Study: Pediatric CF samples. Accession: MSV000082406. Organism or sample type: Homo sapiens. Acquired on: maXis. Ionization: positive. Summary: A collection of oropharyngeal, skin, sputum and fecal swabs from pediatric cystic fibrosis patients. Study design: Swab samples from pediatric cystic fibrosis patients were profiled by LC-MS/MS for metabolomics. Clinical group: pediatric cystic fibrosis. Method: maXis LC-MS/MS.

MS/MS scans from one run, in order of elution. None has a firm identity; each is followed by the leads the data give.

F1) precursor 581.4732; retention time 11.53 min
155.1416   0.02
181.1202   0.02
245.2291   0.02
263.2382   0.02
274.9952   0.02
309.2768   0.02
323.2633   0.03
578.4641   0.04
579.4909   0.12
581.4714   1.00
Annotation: The ion is C33H66NaO6+. This ion alone may not settle the call.

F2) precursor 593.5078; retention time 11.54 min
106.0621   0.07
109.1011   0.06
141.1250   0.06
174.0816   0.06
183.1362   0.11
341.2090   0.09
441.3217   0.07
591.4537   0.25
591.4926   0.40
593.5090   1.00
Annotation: Best ion formula, uncertain: C35H70NaO5+. This ion alone may not settle the call.

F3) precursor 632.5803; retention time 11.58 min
283.2627   1.00 (C18H35O2+)
284.2639   0.21
307.2643   0.04
317.1718   0.13
318.1742   0.08
629.0876   0.12
629.4261   0.07
629.7546   0.07
Annotation: Best ion formula, uncertain: C37H78NO6+.
Structure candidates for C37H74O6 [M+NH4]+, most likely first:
- CCCCCCCCCCCCCCCC(=O)OCCOCCOCCOCCOCCCCCCCCCCCCC: 0.49
- none of these: 0.51

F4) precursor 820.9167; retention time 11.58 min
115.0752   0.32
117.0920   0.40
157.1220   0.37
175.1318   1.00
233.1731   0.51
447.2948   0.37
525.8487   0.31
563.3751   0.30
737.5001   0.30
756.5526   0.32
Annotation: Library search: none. No formula scored well. Low-mass fragments fit 157.1220 C9H17O2+, 115.0752 C6H11O2+.

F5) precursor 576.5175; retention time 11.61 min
181.0836   0.07
227.1995   1.00 (C14H27O2+)
228.2033   0.17
261.1426   0.05
291.1930   0.14
337.1001   0.09
365.1423   0.06
366.1385   0.05
573.4542   0.06
574.4311   0.05
Annotation: Likely formula C33H66O6 ([M+NH4]+, ion C33H70NO6+). Class: Fatty Acyls.
Structure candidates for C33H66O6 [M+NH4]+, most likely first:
- 2-[2-[2-(2-tridecoxyethoxy)ethoxy]ethoxy]ethyl dodecanoate, CCCCCCCCCCCCCOCCOCCOCCOCCOC(=O)CCCCCCCCCCC: 0.51
- none of these: 0.49

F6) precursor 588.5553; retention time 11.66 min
145.0668   0.06
175.1316   0.06 (C9H19O3+)
183.0596   0.05
261.1425   0.24
262.1499   0.05
283.2624   1.00 (C18H35O2+)
284.2668   0.19
296.2050   0.05
307.2576   0.09
475.3325   0.06
Annotation: Likely formula C35H70O5 ([M+NH4]+, ion C35H74NO5+). This scan alone may not settle the call.
Structure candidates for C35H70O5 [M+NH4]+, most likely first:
- 2-[2-(2-tridecoxyethoxy)ethoxy]ethyl hexadecanoate, CCCCCCCCCCCCCCCC(=O)OCCOCCOCCOCCCCCCCCCCCCC: 0.42
- none of these: 0.58

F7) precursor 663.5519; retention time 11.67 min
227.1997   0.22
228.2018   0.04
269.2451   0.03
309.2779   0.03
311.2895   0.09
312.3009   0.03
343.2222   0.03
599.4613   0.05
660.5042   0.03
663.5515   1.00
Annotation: Best ion formula, uncertain: C41H75O6+.

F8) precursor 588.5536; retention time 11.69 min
133.0891   0.05
161.1292   0.04
261.1343   0.08
275.1577   0.09
283.2619   1.00 (C18H35O2+)
284.2611   0.16
588.5538   0.20 (C35H74NO5+ precursor)
Annotation: Likely formula C35H70O5 ([M+NH4]+, ion C35H74NO5+).
Structure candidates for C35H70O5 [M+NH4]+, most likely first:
- 2-[2-(2-tridecoxyethoxy)ethoxy]ethyl hexadecanoate, CCCCCCCCCCCCCCCC(=O)OCCOCCOCCOCCCCCCCCCCCCC: 0.52
- none of these: 0.48

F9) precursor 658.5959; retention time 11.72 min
309.2783   1.00 (C20H37O2+)
310.2817   0.17
311.2888   0.11
345.2059   0.06
Annotation: Best ion formula, uncertain: C39H80NO6+.
Structure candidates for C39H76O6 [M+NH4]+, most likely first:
- CCCCCCCCC=CCCCCCCCC(=O)OCCOCCOCCOCCOCCCCCCCCCCCCC (in silico): 0.15
- none of these: 0.85

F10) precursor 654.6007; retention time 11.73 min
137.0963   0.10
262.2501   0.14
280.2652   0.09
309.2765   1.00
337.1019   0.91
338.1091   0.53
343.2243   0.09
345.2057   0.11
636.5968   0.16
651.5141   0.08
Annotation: Best ion formula, uncertain: C40H80NO5+.

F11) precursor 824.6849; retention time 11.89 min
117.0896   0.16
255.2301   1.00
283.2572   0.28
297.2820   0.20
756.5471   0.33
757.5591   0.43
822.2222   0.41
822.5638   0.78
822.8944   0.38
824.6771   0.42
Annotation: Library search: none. No formula scored well.

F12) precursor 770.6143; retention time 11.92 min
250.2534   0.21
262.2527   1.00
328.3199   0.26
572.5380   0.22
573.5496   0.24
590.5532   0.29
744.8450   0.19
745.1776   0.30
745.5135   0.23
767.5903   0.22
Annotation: Best ion formula, uncertain: C44H84NO9+.

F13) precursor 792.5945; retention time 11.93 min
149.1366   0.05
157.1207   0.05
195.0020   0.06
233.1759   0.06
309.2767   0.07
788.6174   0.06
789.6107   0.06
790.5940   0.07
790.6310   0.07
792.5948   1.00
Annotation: Best ion formula, uncertain: C44H83NNaO9+. This ion alone may not settle the call.

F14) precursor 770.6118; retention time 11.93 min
262.2518   1.00 (C18H32N+)
263.2509   0.21
487.2975   0.16
572.5391   0.34 (C38H70NO2+ (loss of C6H14O7))
590.5466   0.39 (C38H72NO3+ (loss of C6H12O6))
591.5488   0.16
745.1909   0.20
752.6085   0.18
767.6110   0.27
768.6220   0.16
Annotation: Likely formula C44H83NO9 ([M+H]+, ion C44H84NO9+). Class: Sphingolipids.

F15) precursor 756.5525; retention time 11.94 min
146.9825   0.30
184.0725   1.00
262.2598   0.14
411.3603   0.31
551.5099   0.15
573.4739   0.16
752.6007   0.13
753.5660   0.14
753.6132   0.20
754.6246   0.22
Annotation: Likely formula C42H78NO8P ([M+H]+, ion C42H79NO8P+).

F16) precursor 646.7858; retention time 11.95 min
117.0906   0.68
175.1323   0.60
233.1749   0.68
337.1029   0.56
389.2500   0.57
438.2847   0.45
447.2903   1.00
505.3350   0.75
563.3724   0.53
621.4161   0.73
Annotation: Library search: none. No formula scored well.

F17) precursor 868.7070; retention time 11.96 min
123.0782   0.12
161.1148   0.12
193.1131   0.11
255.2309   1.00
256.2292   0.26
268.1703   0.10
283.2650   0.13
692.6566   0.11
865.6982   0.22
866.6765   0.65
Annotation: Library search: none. No formula scored well.

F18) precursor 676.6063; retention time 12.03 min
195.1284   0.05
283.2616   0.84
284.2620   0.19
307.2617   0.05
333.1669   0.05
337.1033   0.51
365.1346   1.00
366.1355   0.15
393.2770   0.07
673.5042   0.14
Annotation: Best ion formula, uncertain: C39H82NO7+.

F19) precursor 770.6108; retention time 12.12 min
262.2514   1.00 (C18H32N+)
263.2518   0.18
572.5394   0.37 (C38H70NO2+ (loss of C6H14O7))
573.5317   0.23
574.5610   0.16
590.5499   0.15 (C38H72NO3+ (loss of C6H12O6))
704.6186   0.32
705.6119   0.13
745.5015   0.17
767.5991   0.14
Annotation: Likely formula C44H83NO9 ([M+H]+, ion C44H84NO9+). Class: Sphingolipids.

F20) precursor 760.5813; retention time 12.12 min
146.9811   0.07
157.1212   0.05 (C9H17O2+)
184.0730   1.00 (C5H15NO4P+)
185.0750   0.05
311.2874   0.05
552.4960   0.05 (C34H66NO4+)
698.4823   0.05
758.5767   0.05
760.5834   0.13 (C42H83NO8P+ precursor)
Annotation: Probably PC 34:1, C42H82NO8P, as [M+H]+.

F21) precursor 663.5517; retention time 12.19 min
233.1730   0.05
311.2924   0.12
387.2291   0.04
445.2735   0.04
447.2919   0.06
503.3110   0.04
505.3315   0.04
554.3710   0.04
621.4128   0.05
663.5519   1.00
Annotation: Best ion formula, uncertain: C41H75O6+. This scan alone may not settle the call.

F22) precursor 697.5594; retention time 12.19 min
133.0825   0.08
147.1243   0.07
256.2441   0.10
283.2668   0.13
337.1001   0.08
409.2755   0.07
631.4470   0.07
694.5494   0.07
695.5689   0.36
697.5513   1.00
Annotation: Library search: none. No formula scored well. Low-mass fragments fit 147.1243 C5H15N4O+.

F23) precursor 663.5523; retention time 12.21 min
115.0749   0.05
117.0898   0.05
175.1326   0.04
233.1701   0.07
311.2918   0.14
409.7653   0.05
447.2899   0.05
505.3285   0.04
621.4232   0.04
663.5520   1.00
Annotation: Best ion formula, uncertain: C41H75O6+. This scan alone may not settle the call.

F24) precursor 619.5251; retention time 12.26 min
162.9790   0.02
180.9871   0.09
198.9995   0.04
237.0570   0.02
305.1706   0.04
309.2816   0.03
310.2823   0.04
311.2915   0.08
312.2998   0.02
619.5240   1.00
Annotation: Best ion formula, uncertain: C39H71O5+. This scan alone may not settle the call.

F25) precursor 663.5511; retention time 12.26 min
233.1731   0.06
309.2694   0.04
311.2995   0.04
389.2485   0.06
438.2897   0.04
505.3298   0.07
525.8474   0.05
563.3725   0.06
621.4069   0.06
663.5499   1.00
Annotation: Best ion formula, uncertain: C41H75O6+. This scan alone may not settle the call.

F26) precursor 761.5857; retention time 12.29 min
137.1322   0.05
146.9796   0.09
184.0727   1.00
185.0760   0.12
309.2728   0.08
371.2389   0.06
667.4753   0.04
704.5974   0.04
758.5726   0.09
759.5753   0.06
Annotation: A weak lead: PC 34:1, C42H82NO8P, [M+H]+. What was isolated is the M+1 isotope of that ion.

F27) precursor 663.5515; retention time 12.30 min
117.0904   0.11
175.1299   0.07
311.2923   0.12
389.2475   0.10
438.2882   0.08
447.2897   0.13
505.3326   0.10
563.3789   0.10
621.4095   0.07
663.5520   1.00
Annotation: Best ion formula, uncertain: C41H75O6+. This scan alone may not settle the call.

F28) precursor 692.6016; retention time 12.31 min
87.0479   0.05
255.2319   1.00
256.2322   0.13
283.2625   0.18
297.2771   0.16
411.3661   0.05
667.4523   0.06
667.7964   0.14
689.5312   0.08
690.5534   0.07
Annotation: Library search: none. Candidate ion formulas, none certain: C39H82NO8+, score 0.24.

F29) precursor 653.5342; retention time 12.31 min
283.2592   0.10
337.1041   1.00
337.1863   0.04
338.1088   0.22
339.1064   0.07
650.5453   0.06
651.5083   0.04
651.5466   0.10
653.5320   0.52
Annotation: Best ion formula, uncertain: C39H73O7+. This ion alone may not settle the call.

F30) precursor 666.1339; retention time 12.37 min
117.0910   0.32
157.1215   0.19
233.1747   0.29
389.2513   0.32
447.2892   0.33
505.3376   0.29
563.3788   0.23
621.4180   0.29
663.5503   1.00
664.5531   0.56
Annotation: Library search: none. No formula scored well. Low-mass fragments fit 117.0910 C6H13O2+.

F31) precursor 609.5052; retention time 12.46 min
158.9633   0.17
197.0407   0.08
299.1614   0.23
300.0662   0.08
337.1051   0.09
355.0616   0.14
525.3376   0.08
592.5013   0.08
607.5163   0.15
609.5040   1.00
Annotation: Best ion formula, uncertain: C37H69O6+. This scan alone may not settle the call.

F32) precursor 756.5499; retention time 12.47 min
117.0929   0.15
146.9808   0.24
175.1304   0.19
184.0722   1.00 (C5H15NO4P+)
262.2520   0.31 (C18H32N+)
551.4993   0.16 (C35H67O4+)
563.3837   0.16
573.4825   0.19
753.5632   0.16
756.5497   0.20 (C42H79NO8P+ precursor)
Annotation: Likely formula C42H78NO8P ([M+H]+, ion C42H79NO8P+).

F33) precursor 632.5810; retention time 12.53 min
109.1003   0.10 (C8H13+)
195.1185   0.07
226.9451   0.17
227.1992   0.08 (C14H27O2+)
255.2296   0.07
283.2611   1.00 (C18H35O2+)
284.2629   0.36
337.0962   0.10
347.2197   0.08
379.2500   0.07
Annotation: [M+NH4]+ of C37H74O6; a weak lead is CCCCCCCCCCCCCCCC(=O)OCCOCCOCCOCCOCCCCCCCCCCCCC or something close to it. Class: Fatty Acyls. This scan alone may not settle the call.
Structure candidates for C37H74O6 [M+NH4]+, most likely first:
- CCCCCCCCCCCCCCCC(=O)OCCOCCOCCOCCOCCCCCCCCCCCCC: 0.36
- none of these: 0.64

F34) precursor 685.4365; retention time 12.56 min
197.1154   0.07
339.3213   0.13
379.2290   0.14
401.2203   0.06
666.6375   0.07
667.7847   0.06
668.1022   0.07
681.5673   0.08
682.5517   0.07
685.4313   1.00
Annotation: Best ion formula, uncertain: C42H63NaO4P+. This ion alone may not settle the call.
